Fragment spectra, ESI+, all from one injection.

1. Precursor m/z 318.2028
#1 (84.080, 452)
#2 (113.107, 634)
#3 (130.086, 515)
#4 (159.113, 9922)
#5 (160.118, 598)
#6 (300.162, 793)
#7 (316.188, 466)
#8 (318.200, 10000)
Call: C14H28N3O5+; most likely C14H27N3O5 as [M+H]+. No structure assigned. A better scan would help confirm this. Estimated probability 0.70. Observed at 2.5 min.
Fragment ions: 84.080 C5H10N+; 113.107 C6H13N2+; 130.086 C6H12NO2+; 159.113 C7H15N2O2+; 318.200 C14H28N3O5+ precursor
Chance of each structure for C14H27N3O5 [M+H]+: Ser-Val-Ile, CCC(C)C(NC(=O)C(NC(=O)C(N)CO)C(C)C)C(=O)O, p=0.23; Ser-Val-Leu, CC(C)CC(NC(=O)C(NC(=O)C(N)CO)C(C)C)C(=O)O, p=0.08; Ser-Leu-Val, CC(C)CC(NC(=O)C(N)CO)C(=O)NC(C(=O)O)C(C)C, p=0.07; Ser-Ile-Val, CCC(C)C(NC(=O)C(N)CO)C(=O)NC(C(=O)O)C(C)C, p=0.03; none of these, p=0.59

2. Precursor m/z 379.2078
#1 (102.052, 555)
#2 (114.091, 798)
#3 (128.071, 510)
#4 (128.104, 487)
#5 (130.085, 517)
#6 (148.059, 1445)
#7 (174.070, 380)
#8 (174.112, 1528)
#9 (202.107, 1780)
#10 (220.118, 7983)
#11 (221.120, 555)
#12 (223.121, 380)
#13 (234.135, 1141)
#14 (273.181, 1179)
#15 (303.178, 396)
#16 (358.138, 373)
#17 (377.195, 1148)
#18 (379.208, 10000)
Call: Ranked ion formulas (unconfirmed): C16H31N2O8+, score 0.21. By mass alone: 128.071 C6H10NO2+, 114.091 C6H12NO+. Observed at 2.5 min.

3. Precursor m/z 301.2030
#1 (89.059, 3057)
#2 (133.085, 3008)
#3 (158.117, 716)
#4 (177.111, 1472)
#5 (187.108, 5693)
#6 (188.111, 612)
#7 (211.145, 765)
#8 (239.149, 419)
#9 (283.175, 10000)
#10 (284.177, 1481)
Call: By mass alone: 89.059 C4H9O2+. Possible markers: 89.059 (polyethylene glycol unit). Observed at 2.5 min.

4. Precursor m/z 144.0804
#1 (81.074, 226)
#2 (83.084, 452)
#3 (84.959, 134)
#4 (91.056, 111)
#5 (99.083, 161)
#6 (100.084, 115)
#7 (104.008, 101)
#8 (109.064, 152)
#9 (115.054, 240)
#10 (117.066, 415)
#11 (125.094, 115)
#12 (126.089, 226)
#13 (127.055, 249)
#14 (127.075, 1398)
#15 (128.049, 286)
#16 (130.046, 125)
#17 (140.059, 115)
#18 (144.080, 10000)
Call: By mass alone: 128.049 C9H6N+, 115.054 C9H7+. Observed at 2.5 min.

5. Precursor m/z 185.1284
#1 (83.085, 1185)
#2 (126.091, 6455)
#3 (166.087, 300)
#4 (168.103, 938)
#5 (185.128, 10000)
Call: C9H17N2O2+; most likely C9H16N2O2 as [M+H]+. No structure assigned. A better scan would help confirm this. Estimated probability 0.82. Observed at 2.5 min.
Fragment ions: 83.085 C6H11+; 126.091 C7H12NO+ (loss of C2H5NO); 185.128 C9H17N2O2+ precursor

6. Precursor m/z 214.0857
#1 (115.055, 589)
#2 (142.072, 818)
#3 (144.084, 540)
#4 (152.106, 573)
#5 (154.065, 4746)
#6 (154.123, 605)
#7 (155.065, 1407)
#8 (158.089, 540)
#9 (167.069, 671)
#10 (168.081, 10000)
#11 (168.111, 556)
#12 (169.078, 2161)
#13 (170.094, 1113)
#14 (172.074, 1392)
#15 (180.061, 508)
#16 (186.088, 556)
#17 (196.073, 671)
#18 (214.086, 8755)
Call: C13H12NO2+; most likely C13H11NO2 as [M+H]+. No structure assigned. Estimated probability 0.82. Observed at 2.6 min.
Fragment ions: 115.055 C9H7+ (loss of C4H5NO2); 154.065 C11H8N+ (loss of C2H4O2); 168.081 C12H10N+ (loss of CH2O2); 172.074 C11H10NO+ (loss of C2H2O); 214.086 C13H12NO2+ precursor

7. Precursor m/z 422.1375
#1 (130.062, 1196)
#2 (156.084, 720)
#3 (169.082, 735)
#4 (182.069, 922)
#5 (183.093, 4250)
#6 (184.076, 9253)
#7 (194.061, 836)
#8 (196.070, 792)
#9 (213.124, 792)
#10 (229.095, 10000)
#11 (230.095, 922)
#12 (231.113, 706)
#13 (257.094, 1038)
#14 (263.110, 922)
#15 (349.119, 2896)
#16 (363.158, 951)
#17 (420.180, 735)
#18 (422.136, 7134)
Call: Unassigned. Observed at 2.6 min.

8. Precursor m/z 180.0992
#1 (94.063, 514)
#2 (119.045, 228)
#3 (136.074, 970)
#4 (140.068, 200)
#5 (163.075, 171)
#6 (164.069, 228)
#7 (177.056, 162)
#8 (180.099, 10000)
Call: Best ion formula, uncertain: C8H15NNaO2+. A better scan would help confirm this. Observed at 2.6 min.

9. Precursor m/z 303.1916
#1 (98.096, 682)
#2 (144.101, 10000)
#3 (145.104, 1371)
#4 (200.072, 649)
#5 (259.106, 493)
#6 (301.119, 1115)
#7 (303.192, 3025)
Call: Best ion formula, uncertain: C14H27N2O5+. A better scan would help confirm this. Estimated probability 0.81. Observed at 2.6 min.
Fragment ions: 98.096 C6H12N+; 144.101 C7H14NO2+; 303.192 C14H27N2O5+ precursor

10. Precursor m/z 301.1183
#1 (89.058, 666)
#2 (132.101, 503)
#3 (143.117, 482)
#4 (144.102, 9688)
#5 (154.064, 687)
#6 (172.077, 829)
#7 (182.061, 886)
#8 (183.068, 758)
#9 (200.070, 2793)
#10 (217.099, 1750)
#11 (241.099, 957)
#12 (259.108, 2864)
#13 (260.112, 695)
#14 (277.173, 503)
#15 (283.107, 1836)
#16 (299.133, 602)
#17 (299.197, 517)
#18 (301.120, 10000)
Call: Precursor loses H2O to 283.107, C2H2O to 259.108. By mass alone: 144.102 C7H14NO2+. Observed at 2.7 min.

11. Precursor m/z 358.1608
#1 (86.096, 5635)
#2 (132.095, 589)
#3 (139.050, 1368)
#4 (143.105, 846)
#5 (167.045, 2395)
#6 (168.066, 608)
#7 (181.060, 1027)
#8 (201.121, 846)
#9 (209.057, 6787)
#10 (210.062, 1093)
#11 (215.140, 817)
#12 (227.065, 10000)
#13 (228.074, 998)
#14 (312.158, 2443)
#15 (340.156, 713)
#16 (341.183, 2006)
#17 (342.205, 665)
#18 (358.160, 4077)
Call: Best ion formula, uncertain: C15H24N3O7+. Estimated probability 0.58. Observed at 2.7 min.
Fragment ions: 86.096 C5H12N+; 139.050 C6H7N2O2+; 167.045 C7H7N2O3+; 168.066 C8H10NO3+; 181.060 C8H9N2O3+; 209.057 C12H7N3O+•; 227.065 C9H11N2O5+; 358.160 C15H24N3O7+ precursor

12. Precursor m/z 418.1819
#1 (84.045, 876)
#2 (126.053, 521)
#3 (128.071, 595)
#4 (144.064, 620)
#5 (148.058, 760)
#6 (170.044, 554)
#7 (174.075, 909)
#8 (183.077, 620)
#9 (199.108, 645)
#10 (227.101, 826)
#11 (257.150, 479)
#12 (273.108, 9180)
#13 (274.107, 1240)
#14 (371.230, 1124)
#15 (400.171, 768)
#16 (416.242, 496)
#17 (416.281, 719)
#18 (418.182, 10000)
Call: Best ion formula, uncertain: C17H28N3O9+. Estimated probability 0.57. Observed at 2.7 min.
Fragment ions: 84.045 C4H6NO+; 128.071 C6H10NO2+; 170.044 C7H8NO4+; 199.108 C9H15N2O3+; 257.150 C12H21N2O4+; 273.108 C11H17N2O6+; 274.107 C15H16NO4+; 400.171 C17H26N3O8+ (loss of H2O); 418.182 C17H28N3O9+ precursor

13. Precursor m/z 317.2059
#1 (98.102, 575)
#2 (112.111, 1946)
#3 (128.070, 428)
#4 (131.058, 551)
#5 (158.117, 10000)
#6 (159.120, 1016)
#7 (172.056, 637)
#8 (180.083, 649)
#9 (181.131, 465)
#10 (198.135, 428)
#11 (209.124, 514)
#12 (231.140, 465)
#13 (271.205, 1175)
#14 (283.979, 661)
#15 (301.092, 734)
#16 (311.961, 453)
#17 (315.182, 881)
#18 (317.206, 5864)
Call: Best ion formula, uncertain: C15H29N2O5+. Class: Carboxylic acids and derivatives. Estimated probability 0.57. Observed at 2.7 min.
Fragment ions: 128.070 C6H10NO2+; 158.117 C8H16NO2+; 317.206 C15H29N2O5+ precursor

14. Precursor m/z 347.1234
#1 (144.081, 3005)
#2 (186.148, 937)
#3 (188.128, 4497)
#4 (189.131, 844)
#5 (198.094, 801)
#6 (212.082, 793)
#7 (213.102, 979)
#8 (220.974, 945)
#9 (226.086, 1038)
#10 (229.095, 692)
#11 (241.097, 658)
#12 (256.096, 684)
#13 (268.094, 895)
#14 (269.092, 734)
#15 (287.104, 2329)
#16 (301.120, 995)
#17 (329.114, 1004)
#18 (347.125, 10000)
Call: No confident match or formula. Observed at 2.7 min.

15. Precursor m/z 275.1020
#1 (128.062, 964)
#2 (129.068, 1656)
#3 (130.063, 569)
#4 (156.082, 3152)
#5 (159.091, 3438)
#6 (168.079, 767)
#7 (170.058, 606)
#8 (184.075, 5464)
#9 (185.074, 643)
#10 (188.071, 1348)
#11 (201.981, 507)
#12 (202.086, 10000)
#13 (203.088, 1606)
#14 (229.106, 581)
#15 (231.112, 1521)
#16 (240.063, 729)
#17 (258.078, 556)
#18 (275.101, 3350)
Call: Ranked ion formulas (unconfirmed): C14H15N2O4+, score 0.88. Top candidate: [M+H]+ of C14H14N2O4. If C14H15N2O4+: assigned ions: 231.112 C13H15N2O2+, 202.086 C12H12NO2+, 184.075 C12H10NO+, 159.091 C10H11N2+. Precursor loses CO2 to 231.112. Observed at 2.7 min.

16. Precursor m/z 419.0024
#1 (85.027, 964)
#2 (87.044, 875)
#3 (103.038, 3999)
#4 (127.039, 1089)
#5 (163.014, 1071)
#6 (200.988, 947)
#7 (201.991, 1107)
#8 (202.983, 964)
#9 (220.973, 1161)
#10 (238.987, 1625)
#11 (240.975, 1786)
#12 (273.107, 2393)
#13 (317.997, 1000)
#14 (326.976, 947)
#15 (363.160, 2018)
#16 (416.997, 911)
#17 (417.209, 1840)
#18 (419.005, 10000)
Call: By mass alone: 127.039 C6H7O3+, 87.044 C4H7O2+. Observed at 2.7 min.

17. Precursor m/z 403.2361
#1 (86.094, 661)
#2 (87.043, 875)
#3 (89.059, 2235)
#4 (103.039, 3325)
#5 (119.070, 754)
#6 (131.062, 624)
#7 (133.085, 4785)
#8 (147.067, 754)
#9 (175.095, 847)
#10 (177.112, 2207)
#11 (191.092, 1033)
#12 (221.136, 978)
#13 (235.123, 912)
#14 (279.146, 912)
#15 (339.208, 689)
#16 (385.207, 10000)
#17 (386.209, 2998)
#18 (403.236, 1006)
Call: Reads as magnesium adduct ion (MgC14H36N4O6Na+). Estimated probability 0.73. Observed at 2.7 min.

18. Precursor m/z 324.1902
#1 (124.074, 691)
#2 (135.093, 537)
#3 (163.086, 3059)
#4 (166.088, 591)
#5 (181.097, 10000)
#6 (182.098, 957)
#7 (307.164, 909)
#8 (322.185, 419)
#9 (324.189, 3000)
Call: C16H26N3O4+; most likely C16H25N3O4 as [M+H]+. No structure assigned. A better scan would help confirm this. Estimated probability 0.74. Observed at 2.8 min.
Fragment ions: 163.086 C9H11N2O+; 181.097 C9H13N2O2+; 307.164 C16H23N2O4+ (loss of NH3); 324.189 C16H26N3O4+ precursor

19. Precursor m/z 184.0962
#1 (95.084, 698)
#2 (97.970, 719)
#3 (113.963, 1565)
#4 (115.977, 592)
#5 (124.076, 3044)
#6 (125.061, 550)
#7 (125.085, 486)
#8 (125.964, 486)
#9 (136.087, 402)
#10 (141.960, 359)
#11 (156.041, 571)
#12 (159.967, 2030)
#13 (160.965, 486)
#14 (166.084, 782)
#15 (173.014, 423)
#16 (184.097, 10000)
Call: Composition C9H14NO3+; not identified further. A better scan would help confirm this. Observed at 2.8 min.

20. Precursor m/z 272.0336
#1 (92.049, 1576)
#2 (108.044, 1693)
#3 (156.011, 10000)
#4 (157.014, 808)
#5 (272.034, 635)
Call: Ranked ion formulas (unconfirmed): C9H10N3O5S+, score 0.90. Top candidate: [M+H]+ of C9H9N3O5S. If C9H10N3O5S+: assigned ions: 156.011 C6H6NO2S+, 108.044 C6H6NO+, 92.049 C6H6N+. Observed at 2.8 min.

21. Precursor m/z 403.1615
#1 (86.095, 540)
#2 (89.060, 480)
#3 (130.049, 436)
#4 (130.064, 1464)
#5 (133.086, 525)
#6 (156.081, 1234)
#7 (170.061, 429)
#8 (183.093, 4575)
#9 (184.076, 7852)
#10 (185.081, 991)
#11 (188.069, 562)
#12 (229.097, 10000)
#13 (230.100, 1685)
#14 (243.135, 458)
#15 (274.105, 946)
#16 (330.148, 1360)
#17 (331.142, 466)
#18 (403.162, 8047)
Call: By mass alone: 156.081 C11H10N+, 133.086 C6H13O3+, 130.064 C9H8N+. Observed at 2.8 min.

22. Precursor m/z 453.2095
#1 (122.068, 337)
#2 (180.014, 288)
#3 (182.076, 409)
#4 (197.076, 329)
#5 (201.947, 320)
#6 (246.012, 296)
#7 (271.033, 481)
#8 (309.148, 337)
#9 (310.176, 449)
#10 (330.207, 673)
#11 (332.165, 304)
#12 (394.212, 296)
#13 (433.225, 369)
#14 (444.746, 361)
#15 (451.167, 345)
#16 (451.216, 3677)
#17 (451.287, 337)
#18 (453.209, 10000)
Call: Best ion formula, uncertain: C24H31F2O6+. A better scan would help confirm this. Observed at 2.8 min.

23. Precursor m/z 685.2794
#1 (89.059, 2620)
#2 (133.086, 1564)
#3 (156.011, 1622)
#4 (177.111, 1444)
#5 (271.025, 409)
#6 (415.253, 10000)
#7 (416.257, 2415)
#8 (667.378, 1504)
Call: By mass alone: 133.086 C6H13O3+, 89.059 C4H9O2+. Possible markers: 133.086 (polyethylene glycol unit), 89.059 (polyethylene glycol unit). Observed at 2.8 min.

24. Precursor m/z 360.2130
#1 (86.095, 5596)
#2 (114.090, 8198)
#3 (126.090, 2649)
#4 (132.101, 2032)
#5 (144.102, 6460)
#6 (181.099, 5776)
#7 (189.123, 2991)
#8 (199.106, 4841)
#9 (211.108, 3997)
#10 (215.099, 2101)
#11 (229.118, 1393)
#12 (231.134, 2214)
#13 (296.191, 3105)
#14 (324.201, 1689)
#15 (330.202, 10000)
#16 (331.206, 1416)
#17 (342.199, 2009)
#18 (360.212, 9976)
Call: Best ion formula, uncertain: C16H30N3O6+. Observed at 2.8 min.

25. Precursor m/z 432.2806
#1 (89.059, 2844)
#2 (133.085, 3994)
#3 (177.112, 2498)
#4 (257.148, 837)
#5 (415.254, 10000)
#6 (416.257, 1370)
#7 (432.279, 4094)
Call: Tentatively Nonaethylene glycol, OCCOCCOCCOCCOCCOCCOCCOCCOCCO (C18H38O10, [M+NH4]+). Another ion of the same compound would help confirm this. Estimated probability 0.51. Observed at 2.9 min.
Fragment ions: 89.059 C4H9O2+; 133.085 C6H13O3+; 177.112 C8H17O4+; 415.254 C18H39O10+ (loss of NH3); 432.279 C18H42NO10+ precursor

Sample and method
Organism or sample type: Homo sapiens
Acquired on: maXis impact HD
Sample: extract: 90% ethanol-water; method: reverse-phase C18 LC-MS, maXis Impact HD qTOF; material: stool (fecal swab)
Dataset: American Gut Phase 1 - Metabolomics
